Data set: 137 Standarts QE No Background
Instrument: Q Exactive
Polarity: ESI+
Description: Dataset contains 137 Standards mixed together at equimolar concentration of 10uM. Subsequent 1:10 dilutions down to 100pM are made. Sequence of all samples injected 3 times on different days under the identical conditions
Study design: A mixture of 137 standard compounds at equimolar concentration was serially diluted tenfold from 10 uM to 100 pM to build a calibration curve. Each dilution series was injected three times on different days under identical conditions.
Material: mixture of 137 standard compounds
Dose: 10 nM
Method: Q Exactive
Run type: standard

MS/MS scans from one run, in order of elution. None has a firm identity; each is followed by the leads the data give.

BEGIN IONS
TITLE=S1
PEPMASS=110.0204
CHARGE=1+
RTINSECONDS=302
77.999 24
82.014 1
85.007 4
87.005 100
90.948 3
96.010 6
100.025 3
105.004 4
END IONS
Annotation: Probably not a sample metabolite as such: magnesium adduct ion, MgC2H4N3O+.

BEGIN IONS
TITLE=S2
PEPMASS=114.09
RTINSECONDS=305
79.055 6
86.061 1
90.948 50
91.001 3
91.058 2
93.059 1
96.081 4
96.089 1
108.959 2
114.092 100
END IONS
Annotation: Low-mass fragments fit 96.081 C6H10N+. Formula: undetermined. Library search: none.

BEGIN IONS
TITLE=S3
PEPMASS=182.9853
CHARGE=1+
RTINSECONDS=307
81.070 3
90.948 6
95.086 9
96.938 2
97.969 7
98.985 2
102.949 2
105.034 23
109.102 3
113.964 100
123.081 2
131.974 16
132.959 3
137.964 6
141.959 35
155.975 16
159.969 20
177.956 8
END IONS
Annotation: Likely inorganic or metal-containing ion.

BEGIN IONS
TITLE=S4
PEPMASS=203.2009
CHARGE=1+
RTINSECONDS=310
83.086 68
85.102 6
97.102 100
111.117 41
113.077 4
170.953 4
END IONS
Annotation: Low-mass fragments fit 85.102 C6H13+. Formula: undetermined. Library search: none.

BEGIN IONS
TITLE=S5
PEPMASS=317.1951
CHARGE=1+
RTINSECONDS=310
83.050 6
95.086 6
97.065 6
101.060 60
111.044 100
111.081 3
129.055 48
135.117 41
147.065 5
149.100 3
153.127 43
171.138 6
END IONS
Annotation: Low-mass fragments fit 95.086 C7H11+. Formula: undetermined. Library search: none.

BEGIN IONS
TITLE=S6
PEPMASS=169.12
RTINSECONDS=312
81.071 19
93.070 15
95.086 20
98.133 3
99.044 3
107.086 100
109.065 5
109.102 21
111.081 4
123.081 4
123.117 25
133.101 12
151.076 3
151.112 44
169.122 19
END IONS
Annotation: Low-mass fragments fit 95.086 C7H11+, 93.070 C7H9+. Formula: undetermined. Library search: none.

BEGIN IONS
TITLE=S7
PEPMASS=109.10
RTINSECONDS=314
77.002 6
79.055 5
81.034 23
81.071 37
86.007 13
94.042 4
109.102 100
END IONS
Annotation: Low-mass fragments fit 81.071 C6H9+, 79.055 C6H7+. Formula: undetermined. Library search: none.

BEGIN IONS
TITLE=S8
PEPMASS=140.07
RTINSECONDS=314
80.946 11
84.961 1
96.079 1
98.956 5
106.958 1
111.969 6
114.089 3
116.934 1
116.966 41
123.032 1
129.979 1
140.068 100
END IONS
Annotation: Likely inorganic or metal-containing ion.

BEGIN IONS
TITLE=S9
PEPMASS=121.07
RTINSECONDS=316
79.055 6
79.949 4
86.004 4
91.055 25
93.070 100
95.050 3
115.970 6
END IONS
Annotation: Formula: undetermined. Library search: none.

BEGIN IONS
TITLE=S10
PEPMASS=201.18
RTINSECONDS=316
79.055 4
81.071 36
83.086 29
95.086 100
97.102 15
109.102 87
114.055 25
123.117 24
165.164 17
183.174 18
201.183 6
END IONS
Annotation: Formula: undetermined. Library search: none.

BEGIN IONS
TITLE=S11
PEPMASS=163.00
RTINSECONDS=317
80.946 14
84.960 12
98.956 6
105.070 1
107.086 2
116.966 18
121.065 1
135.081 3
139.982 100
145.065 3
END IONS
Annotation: Likely inorganic or metal-containing ion.

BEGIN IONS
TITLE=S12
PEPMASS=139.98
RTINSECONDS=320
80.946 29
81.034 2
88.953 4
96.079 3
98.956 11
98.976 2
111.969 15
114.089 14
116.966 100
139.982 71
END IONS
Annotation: Likely inorganic or metal-containing ion.

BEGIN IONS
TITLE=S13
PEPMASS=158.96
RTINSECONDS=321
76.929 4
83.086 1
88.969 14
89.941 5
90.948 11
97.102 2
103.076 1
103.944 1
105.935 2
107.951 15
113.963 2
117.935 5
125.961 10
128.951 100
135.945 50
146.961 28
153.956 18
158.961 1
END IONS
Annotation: Likely inorganic or metal-containing ion.

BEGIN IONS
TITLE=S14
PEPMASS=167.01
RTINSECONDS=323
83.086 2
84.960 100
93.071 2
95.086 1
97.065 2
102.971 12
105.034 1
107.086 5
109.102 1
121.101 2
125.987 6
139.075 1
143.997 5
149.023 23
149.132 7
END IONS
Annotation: Likely inorganic or metal-containing ion.

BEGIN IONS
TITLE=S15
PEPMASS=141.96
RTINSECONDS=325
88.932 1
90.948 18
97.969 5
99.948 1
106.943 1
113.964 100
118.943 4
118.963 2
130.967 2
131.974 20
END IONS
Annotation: Likely inorganic or metal-containing ion.

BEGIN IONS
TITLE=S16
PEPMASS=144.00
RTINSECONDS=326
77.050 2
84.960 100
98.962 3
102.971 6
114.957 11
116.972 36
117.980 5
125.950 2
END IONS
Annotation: Likely inorganic or metal-containing ion.

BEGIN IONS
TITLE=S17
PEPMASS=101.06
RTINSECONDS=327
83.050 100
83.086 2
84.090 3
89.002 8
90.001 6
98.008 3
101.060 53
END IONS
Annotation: Formula: undetermined. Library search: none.

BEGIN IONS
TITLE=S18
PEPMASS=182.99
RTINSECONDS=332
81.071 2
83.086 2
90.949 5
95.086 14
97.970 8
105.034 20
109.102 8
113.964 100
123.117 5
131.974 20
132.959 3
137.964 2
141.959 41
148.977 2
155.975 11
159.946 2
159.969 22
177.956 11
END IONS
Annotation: Likely inorganic or metal-containing ion.

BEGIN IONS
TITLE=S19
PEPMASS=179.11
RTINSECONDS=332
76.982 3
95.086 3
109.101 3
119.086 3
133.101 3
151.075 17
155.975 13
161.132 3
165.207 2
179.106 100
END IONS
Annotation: Formula: undetermined. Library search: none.

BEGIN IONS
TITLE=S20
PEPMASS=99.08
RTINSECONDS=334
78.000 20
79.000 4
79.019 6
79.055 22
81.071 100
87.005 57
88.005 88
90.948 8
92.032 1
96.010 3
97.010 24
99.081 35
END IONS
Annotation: Low-mass fragments fit 81.071 C6H9+. Formula: undetermined. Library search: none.

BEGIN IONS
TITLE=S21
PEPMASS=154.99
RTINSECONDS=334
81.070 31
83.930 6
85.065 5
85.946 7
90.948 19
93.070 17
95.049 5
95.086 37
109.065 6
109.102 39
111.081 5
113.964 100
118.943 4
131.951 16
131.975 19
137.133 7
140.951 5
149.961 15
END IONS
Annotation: Probably not a sample metabolite as such: iron adduct ion, FeC4H7N2O+.

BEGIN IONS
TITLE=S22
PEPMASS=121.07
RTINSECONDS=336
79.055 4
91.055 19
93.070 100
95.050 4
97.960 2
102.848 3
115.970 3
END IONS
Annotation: Formula: undetermined. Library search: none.

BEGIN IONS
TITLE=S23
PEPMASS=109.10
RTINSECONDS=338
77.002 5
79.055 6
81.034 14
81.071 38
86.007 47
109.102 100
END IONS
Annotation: Low-mass fragments fit 81.071 C6H9+. Formula: undetermined. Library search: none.

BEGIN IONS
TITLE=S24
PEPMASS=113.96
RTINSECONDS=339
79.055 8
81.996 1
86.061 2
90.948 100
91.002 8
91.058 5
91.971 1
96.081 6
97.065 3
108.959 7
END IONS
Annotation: Formula: undetermined. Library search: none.

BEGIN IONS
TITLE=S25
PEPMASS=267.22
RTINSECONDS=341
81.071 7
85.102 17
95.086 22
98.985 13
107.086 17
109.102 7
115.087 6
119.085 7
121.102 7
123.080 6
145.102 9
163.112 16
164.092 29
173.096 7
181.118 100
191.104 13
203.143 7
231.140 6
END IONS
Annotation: Low-mass fragments fit 115.087 C5H11N2O+. Formula: undetermined. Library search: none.
